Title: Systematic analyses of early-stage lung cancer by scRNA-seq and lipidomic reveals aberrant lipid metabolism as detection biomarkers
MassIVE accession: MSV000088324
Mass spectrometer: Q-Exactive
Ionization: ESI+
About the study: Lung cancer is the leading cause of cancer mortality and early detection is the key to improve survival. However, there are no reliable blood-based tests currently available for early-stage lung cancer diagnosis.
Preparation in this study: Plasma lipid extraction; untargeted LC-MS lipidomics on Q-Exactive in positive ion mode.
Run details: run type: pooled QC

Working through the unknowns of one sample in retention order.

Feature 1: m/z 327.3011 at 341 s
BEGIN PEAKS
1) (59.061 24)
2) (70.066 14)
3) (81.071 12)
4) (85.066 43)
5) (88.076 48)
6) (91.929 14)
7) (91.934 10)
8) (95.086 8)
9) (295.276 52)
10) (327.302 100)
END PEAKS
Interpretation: Best ion formula, uncertain: C19H39N2O2+.
Fragment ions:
- 327.302 = precursor
- 295.276 = C18H35N2O+
- 95.086 = C7H11+
- 88.076 = C4H10NO+
- 85.066 = C5H9O+
- 81.071 = C6H9+
- 70.066 = C4H8N+
- 59.061 = C2H7N2+

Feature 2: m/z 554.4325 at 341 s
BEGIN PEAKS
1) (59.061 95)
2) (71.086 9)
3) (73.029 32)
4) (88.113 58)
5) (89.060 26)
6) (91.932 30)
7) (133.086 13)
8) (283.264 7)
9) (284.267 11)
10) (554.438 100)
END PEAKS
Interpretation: By mass alone: 89.060 C4H9O2+, 88.113 C5H14N+, 73.029 C3H5O2+, 71.086 C5H11+, 59.061 C2H7N2+. Often a marker: 89.060 (polyethylene glycol unit); isomers are possible. Formula: undetermined. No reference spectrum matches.

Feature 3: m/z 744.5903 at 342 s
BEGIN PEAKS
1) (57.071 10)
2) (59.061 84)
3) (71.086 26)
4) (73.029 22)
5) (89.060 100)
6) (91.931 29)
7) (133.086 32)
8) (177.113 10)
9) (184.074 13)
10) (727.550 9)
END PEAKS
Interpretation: By mass alone: 89.060 C4H9O2+, 73.029 C3H5O2+, 71.086 C5H11+, 59.061 C2H7N2+, 57.071 C4H9+. Often a marker: 89.060 (polyethylene glycol unit); isomers are possible. Formula: undetermined. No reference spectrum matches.
